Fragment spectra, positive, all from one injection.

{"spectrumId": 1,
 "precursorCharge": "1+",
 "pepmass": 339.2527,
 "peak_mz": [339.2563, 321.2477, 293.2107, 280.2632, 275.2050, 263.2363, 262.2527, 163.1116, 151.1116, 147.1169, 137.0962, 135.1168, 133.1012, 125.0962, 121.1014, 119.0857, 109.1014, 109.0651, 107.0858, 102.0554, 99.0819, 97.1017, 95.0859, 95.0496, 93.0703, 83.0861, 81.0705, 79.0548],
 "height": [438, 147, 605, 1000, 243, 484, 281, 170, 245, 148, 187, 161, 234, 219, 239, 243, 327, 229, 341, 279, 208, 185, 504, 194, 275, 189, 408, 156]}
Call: The ion is C20H35O4+. Another ion of the same compound would help confirm this. (p = 0.97). It comes off at 300 s.
Annotated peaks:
- 339.2563 = precursor
- 293.2107 = C18H29O3+ (loss of C2H6O)
- 263.2363 = C18H31O+ (loss of C2H4O3)
- 163.1116 = C11H15O+
- 151.1116 = C10H15O+
- 147.1169 = C11H15+
- 137.0962 = C9H13O+
- 135.1168 = C10H15+
- 133.1012 = C10H13+
- 121.1014 = C9H13+
- 119.0857 = C9H11+
- 109.1014 = C8H13+
- 109.0651 = C7H9O+
- 107.0858 = C8H11+
- 97.1017 = C7H13+
- 95.0859 = C7H11+
- 95.0496 = C6H7O+
- 93.0703 = C7H9+
- 83.0861 = C6H11+
- 81.0705 = C6H9+
- 79.0548 = C6H7+

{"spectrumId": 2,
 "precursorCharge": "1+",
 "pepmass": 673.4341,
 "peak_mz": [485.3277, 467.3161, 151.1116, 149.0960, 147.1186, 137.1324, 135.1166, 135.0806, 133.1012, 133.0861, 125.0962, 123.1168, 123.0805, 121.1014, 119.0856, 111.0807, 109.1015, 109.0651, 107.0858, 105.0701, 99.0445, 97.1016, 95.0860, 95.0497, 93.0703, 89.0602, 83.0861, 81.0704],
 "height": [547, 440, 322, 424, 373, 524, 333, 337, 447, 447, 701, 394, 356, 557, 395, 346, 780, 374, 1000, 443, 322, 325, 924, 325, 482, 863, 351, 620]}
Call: Fragments with one fitting formula: 137.1324 C10H17+, 135.1166 C10H15+, 135.0806 C9H11O+, 133.1012 C10H13+, 133.0861 C6H13O3+, 123.1168 C9H15+, 121.1014 C9H13+, 119.0856 C9H11+, 111.0807 C7H11O+, 109.1015 C8H13+, 109.0651 C7H9O+, 107.0858 C8H11+, 105.0701 C8H9+, 99.0445 C5H7O2+, 97.1016 C7H13+, 95.0860 C7H11+, 95.0497 C6H7O+, 93.0703 C7H9+, 89.0602 C4H9O2+, 83.0861 C6H11+, 81.0704 C6H9+. Possible markers: 133.0861 (polyethylene glycol unit), 89.0602 (polyethylene glycol unit). Formula: undetermined. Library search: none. It comes off at 311 s.

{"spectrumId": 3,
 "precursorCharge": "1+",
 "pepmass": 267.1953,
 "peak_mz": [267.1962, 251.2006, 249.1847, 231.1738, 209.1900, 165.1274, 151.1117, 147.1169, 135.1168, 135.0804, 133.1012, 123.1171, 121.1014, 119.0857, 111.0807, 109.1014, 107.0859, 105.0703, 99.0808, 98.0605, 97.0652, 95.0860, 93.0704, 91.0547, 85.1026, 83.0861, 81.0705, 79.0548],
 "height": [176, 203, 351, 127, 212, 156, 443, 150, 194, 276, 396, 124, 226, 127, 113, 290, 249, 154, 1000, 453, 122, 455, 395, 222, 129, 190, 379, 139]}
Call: C16H27O3+; most likely C16H26O3 as [M+H]+. No structure assigned. (p = 0.82). It comes off at 306 s.
Annotated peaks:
- 267.1962 = precursor
- 249.1847 = C16H25O2+ (loss of H2O)
- 231.1738 = C16H23O+ (loss of 2 H2O)
- 209.1900 = C14H25O+ (loss of C2H2O2)
- 165.1274 = C11H17O+
- 151.1117 = C10H15O+
- 147.1169 = C11H15+
- 135.1168 = C10H15+
- 135.0804 = C9H11O+
- 133.1012 = C10H13+
- 123.1171 = C9H15+
- 121.1014 = C9H13+
- 119.0857 = C9H11+
- 111.0807 = C7H11O+
- 109.1014 = C8H13+
- 107.0859 = C8H11+
- 105.0703 = C8H9+
- 99.0808 = C6H11O+
- 97.0652 = C6H9O+
- 95.0860 = C7H11+
- 93.0704 = C7H9+
- 91.0547 = C7H7+
- 83.0861 = C6H11+
- 81.0705 = C6H9+
- 79.0548 = C6H7+

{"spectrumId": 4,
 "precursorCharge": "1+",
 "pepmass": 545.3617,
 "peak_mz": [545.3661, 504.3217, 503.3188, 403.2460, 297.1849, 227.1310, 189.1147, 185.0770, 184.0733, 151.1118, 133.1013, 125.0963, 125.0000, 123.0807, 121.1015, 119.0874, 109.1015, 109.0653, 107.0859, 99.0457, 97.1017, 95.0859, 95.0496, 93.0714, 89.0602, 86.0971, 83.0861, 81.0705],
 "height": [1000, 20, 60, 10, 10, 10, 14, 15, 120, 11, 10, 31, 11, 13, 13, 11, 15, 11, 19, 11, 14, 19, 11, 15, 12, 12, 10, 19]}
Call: Fragments with one fitting formula: 133.1013 C10H13+, 121.1015 C9H13+, 109.1015 C8H13+, 109.0653 C7H9O+, 107.0859 C8H11+, 97.1017 C7H13+, 95.0859 C7H11+, 95.0496 C6H7O+, 89.0602 C4H9O2+, 86.0971 C5H12N+, 83.0861 C6H11+, 81.0705 C6H9+. Formula: undetermined. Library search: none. It comes off at 304 s.

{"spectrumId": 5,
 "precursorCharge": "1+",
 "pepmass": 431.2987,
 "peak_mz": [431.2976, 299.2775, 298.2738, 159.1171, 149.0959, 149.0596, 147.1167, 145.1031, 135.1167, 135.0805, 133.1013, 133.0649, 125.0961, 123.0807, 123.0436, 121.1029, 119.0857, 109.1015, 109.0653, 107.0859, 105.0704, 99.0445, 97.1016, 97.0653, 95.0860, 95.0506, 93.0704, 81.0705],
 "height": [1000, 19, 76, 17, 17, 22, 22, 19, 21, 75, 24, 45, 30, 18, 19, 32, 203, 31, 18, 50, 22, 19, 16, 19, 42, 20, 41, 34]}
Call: Fragments with one fitting formula: 159.1171 C12H15+, 147.1167 C11H15+, 135.1167 C10H15+, 135.0805 C9H11O+, 133.1013 C10H13+, 119.0857 C9H11+, 109.1015 C8H13+, 109.0653 C7H9O+, 107.0859 C8H11+, 105.0704 C8H9+, 99.0445 C5H7O2+, 97.1016 C7H13+, 97.0653 C6H9O+, 95.0860 C7H11+, 93.0704 C7H9+, 81.0705 C6H9+. Formula: undetermined. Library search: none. It comes off at 305 s.

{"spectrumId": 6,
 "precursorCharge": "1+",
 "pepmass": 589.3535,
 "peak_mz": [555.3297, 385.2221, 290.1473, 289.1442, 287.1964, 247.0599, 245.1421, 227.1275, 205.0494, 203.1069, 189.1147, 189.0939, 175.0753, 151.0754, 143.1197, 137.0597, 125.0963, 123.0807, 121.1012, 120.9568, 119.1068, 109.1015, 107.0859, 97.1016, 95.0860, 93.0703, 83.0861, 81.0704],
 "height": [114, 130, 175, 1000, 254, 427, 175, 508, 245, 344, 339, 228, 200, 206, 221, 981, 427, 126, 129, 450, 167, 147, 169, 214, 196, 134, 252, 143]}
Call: Fragments with one fitting formula: 121.1012 C9H13+, 119.1068 C6H15O2+, 109.1015 C8H13+, 107.0859 C8H11+, 97.1016 C7H13+, 95.0860 C7H11+, 93.0703 C7H9+, 83.0861 C6H11+, 81.0704 C6H9+. Formula: undetermined. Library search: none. It comes off at 297 s.

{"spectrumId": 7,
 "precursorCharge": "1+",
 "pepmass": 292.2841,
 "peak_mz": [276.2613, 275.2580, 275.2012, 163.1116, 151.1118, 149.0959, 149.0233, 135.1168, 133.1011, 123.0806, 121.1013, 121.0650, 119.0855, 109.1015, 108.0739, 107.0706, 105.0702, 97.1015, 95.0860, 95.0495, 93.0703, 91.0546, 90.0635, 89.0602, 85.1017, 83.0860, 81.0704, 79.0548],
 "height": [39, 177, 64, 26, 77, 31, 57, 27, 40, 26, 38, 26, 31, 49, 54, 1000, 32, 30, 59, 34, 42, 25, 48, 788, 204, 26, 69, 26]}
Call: [M+NH4]+ of C16H34O3; a weak lead is 2-(2-dodecoxyethoxy)ethanol, CCCCCCCCCCCCOCCOCCO or something close to it. (p = 0.50). It comes off at 316 s.
Ranked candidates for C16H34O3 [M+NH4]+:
- 2-(2-dodecoxyethoxy)ethanol, CCCCCCCCCCCCOCCOCCO (0.50)
- 2-[2-(10-methylundecoxy)ethoxy]ethanol, CC(C)CCCCCCCCCOCCOCCO (0.04)
- 2-[2-(9-methylundecoxy)ethoxy]ethanol, CCC(C)CCCCCCCCOCCOCCO (0.03)
- something else (0.43)
Annotated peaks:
- 275.2580 = C16H35O3+ (loss of NH3)
- 109.1015 = C8H13+
- 107.0706 = C4H11O3+
- 95.0860 = C7H11+
- 93.0703 = C7H9+
- 85.1017 = C6H13+
- 81.0704 = C6H9+

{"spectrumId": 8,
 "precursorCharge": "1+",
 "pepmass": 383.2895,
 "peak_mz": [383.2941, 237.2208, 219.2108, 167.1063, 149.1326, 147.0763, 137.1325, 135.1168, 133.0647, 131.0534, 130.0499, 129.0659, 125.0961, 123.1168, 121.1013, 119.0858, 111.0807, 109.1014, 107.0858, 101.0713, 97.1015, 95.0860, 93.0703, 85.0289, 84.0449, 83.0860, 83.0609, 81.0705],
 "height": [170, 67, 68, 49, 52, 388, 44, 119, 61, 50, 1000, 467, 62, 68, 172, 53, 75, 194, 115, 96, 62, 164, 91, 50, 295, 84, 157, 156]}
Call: A weak lead: FA 16:1 amide of glutamine, C21H38N2O4, [M+H]+. (p = 0.56). It comes off at 315 s.
Annotated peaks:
- 383.2941 = precursor
- 237.2208 = C16H29O+
- 219.2108 = C16H27+
- 167.1063 = C10H15O2+
- 149.1326 = C11H17+
- 147.0763 = C5H11N2O3+
- 137.1325 = C10H17+
- 135.1168 = C10H15+
- 133.0647 = C9H9O+
- 130.0499 = C5H8NO3+
- 129.0659 = C5H9N2O2+
- 123.1168 = C9H15+
- 121.1013 = C9H13+
- 119.0858 = C9H11+
- 111.0807 = C7H11O+
- 109.1014 = C8H13+
- 107.0858 = C8H11+
- 101.0713 = C4H9N2O+
- 97.1015 = C7H13+
- 95.0860 = C7H11+
- 93.0703 = C7H9+
- 85.0289 = C4H5O2+
- 84.0449 = C4H6NO+
- 83.0860 = C6H11+
- 83.0609 = C4H7N2+
- 81.0705 = C6H9+

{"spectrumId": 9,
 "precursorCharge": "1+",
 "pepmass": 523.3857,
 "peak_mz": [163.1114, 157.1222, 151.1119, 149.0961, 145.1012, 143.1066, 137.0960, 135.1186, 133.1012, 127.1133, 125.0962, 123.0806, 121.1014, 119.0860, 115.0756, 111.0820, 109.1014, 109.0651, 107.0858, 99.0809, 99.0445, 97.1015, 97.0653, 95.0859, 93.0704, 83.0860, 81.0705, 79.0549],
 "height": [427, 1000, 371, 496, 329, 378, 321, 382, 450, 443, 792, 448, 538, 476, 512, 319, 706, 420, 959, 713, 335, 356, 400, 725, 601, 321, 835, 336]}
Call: Fragments with one fitting formula: 151.1119 C10H15O+, 145.1012 C11H13+, 133.1012 C10H13+, 121.1014 C9H13+, 119.0860 C9H11+, 115.0756 C6H11O2+, 109.1014 C8H13+, 109.0651 C7H9O+, 107.0858 C8H11+, 99.0809 C6H11O+, 99.0445 C5H7O2+, 97.1015 C7H13+, 97.0653 C6H9O+, 95.0859 C7H11+, 93.0704 C7H9+, 83.0860 C6H11+, 81.0705 C6H9+, 79.0549 C6H7+. Formula candidates: C28H51N4O5+, score 0.20; C26H56N2O6P+, score 0.08. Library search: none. It comes off at 307 s.

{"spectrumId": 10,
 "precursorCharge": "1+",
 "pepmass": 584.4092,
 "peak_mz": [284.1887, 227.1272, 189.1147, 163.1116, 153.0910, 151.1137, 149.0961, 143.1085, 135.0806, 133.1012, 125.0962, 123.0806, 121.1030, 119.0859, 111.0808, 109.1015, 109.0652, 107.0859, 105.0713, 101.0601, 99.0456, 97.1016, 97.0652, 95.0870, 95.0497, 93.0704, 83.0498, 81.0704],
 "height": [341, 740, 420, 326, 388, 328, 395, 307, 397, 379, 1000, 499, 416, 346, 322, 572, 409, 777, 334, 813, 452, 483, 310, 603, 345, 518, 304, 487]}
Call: Fragments with one fitting formula: 135.0806 C9H11O+, 133.1012 C10H13+, 119.0859 C9H11+, 111.0808 C7H11O+, 109.1015 C8H13+, 109.0652 C7H9O+, 107.0859 C8H11+, 101.0601 C5H9O2+, 97.1016 C7H13+, 97.0652 C6H9O+, 95.0497 C6H7O+, 93.0704 C7H9+, 83.0498 C5H7O+, 81.0704 C6H9+. Formula: undetermined. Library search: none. It comes off at 299 s.

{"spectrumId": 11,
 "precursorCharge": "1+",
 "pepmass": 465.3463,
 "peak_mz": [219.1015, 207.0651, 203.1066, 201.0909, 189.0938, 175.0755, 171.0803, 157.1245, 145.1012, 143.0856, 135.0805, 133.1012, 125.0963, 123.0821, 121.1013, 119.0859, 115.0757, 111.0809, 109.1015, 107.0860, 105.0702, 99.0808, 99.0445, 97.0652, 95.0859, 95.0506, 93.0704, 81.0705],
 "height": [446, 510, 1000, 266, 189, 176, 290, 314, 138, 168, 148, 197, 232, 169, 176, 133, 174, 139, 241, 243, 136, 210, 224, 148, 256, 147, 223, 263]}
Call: Fragments with one fitting formula: 145.1012 C11H13+, 143.0856 C11H11+, 135.0805 C9H11O+, 133.1012 C10H13+, 121.1013 C9H13+, 119.0859 C9H11+, 115.0757 C6H11O2+, 111.0809 C7H11O+, 109.1015 C8H13+, 107.0860 C8H11+, 105.0702 C8H9+, 99.0808 C6H11O+, 99.0445 C5H7O2+, 97.0652 C6H9O+, 95.0859 C7H11+, 93.0704 C7H9+, 81.0705 C6H9+. Formula: undetermined. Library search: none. It comes off at 295 s.

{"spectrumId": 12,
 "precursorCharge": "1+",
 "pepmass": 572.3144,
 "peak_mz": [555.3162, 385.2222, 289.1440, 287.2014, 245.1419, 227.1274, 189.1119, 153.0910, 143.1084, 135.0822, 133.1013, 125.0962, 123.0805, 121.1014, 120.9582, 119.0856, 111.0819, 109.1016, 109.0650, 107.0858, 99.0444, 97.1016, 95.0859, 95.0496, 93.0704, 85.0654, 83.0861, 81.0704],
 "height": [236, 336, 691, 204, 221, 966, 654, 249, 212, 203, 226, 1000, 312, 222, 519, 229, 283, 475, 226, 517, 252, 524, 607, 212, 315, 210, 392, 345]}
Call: Fragments with one fitting formula: 133.1013 C10H13+, 121.1014 C9H13+, 119.0856 C9H11+, 109.1016 C8H13+, 109.0650 C7H9O+, 107.0858 C8H11+, 99.0444 C5H7O2+, 97.1016 C7H13+, 95.0859 C7H11+, 95.0496 C6H7O+, 93.0704 C7H9+, 85.0654 C5H9O+, 83.0861 C6H11+, 81.0704 C6H9+. Formula: undetermined. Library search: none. It comes off at 298 s.

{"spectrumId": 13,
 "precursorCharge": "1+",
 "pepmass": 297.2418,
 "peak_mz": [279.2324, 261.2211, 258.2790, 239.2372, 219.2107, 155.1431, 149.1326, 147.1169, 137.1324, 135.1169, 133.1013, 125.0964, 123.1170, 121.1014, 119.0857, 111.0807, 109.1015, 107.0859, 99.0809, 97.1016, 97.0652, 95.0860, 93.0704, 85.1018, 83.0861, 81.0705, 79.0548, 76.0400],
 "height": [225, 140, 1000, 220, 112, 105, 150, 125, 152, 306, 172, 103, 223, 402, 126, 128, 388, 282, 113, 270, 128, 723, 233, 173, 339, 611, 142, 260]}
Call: The ion is C18H33O3+. A better scan would help confirm this. (p = 0.98). It comes off at 310 s.
Annotated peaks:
- 279.2324 = C18H31O2+ (loss of H2O)
- 261.2211 = C18H29O+ (loss of 2 H2O)
- 239.2372 = C16H31O+ (loss of C2H2O2)
- 219.2107 = C16H27+ (loss of C2H6O3)
- 155.1431 = C10H19O+
- 149.1326 = C11H17+
- 147.1169 = C11H15+
- 137.1324 = C10H17+
- 135.1169 = C10H15+
- 133.1013 = C10H13+
- 123.1170 = C9H15+
- 121.1014 = C9H13+
- 119.0857 = C9H11+
- 111.0807 = C7H11O+
- 109.1015 = C8H13+
- 107.0859 = C8H11+
- 99.0809 = C6H11O+
- 97.1016 = C7H13+
- 97.0652 = C6H9O+
- 95.0860 = C7H11+
- 93.0704 = C7H9+
- 85.1018 = C6H13+
- 83.0861 = C6H11+
- 81.0705 = C6H9+
- 79.0548 = C6H7+

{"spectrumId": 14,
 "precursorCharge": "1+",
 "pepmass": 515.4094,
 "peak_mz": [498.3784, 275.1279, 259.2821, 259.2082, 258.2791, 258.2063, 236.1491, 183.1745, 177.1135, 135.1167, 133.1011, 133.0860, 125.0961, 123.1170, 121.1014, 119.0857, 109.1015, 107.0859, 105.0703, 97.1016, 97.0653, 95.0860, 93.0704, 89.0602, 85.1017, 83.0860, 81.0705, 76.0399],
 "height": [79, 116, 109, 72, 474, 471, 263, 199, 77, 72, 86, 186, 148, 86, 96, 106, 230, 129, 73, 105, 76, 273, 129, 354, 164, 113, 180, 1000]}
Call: Fragments with one fitting formula: 135.1167 C10H15+, 133.1011 C10H13+, 133.0860 C6H13O3+, 123.1170 C9H15+, 121.1014 C9H13+, 119.0857 C9H11+, 109.1015 C8H13+, 107.0859 C8H11+, 105.0703 C8H9+, 97.1016 C7H13+, 97.0653 C6H9O+, 95.0860 C7H11+, 93.0704 C7H9+, 89.0602 C4H9O2+, 85.1017 C6H13+, 83.0860 C6H11+, 81.0705 C6H9+, 76.0399 C2H6NO2+. Possible markers: 133.0860 (polyethylene glycol unit), 89.0602 (polyethylene glycol unit). Formula: undetermined. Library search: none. It comes off at 303 s.

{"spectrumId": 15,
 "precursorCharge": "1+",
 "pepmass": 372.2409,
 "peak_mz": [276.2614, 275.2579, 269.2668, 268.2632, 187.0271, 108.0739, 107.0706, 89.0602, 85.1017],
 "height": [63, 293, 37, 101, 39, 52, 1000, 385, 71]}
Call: [M+NH4]+ of C16H34O6S; probably 2-(2-dodecoxyethoxy)ethyl hydrogen sulfate, CCCCCCCCCCCCOCCOCCOS(=O)(=O)O or a near isomer. (p = 0.75). It comes off at 316 s.
Ranked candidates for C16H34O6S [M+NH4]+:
- 2-(2-dodecoxyethoxy)ethyl hydrogen sulfate, CCCCCCCCCCCCOCCOCCOS(=O)(=O)O (0.75)
- something else (0.25)
Annotated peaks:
- 275.2579 = C16H35O3+ (loss of H3NO3S)
- 107.0706 = C4H11O3+
- 89.0602 = C4H9O2+
- 85.1017 = C6H13+

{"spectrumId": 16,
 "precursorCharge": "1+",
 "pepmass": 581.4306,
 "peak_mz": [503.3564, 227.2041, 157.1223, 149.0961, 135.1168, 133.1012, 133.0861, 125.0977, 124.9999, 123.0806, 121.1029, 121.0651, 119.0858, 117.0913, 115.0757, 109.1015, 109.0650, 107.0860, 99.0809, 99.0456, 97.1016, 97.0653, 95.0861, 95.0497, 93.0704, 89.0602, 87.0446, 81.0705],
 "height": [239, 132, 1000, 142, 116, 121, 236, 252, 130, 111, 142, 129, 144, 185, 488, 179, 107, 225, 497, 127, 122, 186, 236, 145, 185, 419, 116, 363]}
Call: Fragments with one fitting formula: 135.1168 C10H15+, 133.1012 C10H13+, 133.0861 C6H13O3+, 121.0651 C8H9O+, 119.0858 C9H11+, 117.0913 C6H13O2+, 115.0757 C6H11O2+, 109.1015 C8H13+, 109.0650 C7H9O+, 107.0860 C8H11+, 99.0809 C6H11O+, 97.1016 C7H13+, 97.0653 C6H9O+, 95.0861 C7H11+, 95.0497 C6H7O+, 93.0704 C7H9+, 89.0602 C4H9O2+, 87.0446 C4H7O2+, 81.0705 C6H9+. Possible markers: 133.0861 (polyethylene glycol unit), 89.0602 (polyethylene glycol unit). Formula: undetermined. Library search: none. It comes off at 315 s.

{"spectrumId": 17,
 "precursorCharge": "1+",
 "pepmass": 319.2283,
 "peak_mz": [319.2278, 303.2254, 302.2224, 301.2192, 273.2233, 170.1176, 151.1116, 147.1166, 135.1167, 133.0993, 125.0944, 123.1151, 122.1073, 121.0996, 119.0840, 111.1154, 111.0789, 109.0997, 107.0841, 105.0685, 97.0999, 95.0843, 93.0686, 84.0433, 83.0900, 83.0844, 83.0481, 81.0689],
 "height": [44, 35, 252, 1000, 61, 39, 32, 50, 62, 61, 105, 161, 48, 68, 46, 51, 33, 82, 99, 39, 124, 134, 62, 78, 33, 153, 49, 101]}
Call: Neutral losses: H2O to 301.2192. Fragments with one fitting formula: 135.1167 C10H15+. Formula: undetermined. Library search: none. It comes off at 297 s.

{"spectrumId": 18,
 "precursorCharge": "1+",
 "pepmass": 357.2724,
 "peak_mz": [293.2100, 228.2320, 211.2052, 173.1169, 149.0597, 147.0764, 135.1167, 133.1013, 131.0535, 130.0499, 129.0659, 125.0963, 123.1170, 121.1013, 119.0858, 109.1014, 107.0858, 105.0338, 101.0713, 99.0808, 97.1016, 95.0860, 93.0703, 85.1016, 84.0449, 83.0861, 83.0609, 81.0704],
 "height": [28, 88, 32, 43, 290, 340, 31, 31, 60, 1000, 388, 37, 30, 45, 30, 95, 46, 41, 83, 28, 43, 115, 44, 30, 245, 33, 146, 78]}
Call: [M+H]+ of C19H36N2O4; probably Gln-C14:0, CCCCCCCCCCCCCC(=O)NC(CCC(N)=O)C(=O)O or a near isomer. (p = 0.72). It comes off at 305 s.
Ranked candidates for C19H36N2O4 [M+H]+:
- Gln-C14:0, CCCCCCCCCCCCCC(=O)NC(CCC(N)=O)C(=O)O (0.14)
- something else (0.86)
Annotated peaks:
- 228.2320 = C14H30NO+
- 173.1169 = C9H17O3+
- 149.0597 = C9H9O2+
- 147.0764 = C5H11N2O3+
- 130.0499 = C5H8NO3+
- 129.0659 = C5H9N2O2+
- 121.1013 = C9H13+
- 109.1014 = C8H13+
- 107.0858 = C8H11+
- 105.0338 = C7H5O+
- 101.0713 = C4H9N2O+
- 97.1016 = C7H13+
- 95.0860 = C7H11+
- 93.0703 = C7H9+
- 84.0449 = C4H6NO+
- 83.0609 = C4H7N2+
- 81.0704 = C6H9+

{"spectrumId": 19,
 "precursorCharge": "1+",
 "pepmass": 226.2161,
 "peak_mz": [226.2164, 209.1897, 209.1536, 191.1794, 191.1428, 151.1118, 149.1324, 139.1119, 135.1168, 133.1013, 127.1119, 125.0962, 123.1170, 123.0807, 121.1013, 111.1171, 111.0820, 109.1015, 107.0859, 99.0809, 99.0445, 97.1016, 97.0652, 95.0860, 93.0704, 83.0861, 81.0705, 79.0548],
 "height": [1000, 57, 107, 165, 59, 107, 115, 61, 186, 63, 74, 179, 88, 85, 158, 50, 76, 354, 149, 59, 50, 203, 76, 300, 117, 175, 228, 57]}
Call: Ion formula probably C14H28NO+. The call may need more than this one scan. (p = 0.77). It comes off at 306 s.
Annotated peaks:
- 226.2164 = precursor
- 209.1897 = C14H25O+ (loss of NH3)
- 191.1794 = C14H23+ (loss of H2O + NH3)
- 149.1324 = C11H17+ (loss of C3H11NO)
- 139.1119 = C9H15O+ (loss of C5H13N)
- 127.1119 = C8H15O+ (loss of C6H13N)
- 123.1170 = C9H15+
- 121.1013 = C9H13+
- 111.1171 = C8H15+
- 109.1015 = C8H13+
- 107.0859 = C8H11+
- 99.0809 = C6H11O+
- 97.1016 = C7H13+
- 97.0652 = C6H9O+
- 95.0860 = C7H11+
- 93.0704 = C7H9+
- 83.0861 = C6H11+
- 81.0705 = C6H9+
- 79.0548 = C6H7+

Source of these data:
Organism: Homo sapiens
Instrument: Q Exactive
Preparation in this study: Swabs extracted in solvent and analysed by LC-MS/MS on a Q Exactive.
Sample metadata: material: skin swab; area: right
Project: MS Group 3 through 3
Repository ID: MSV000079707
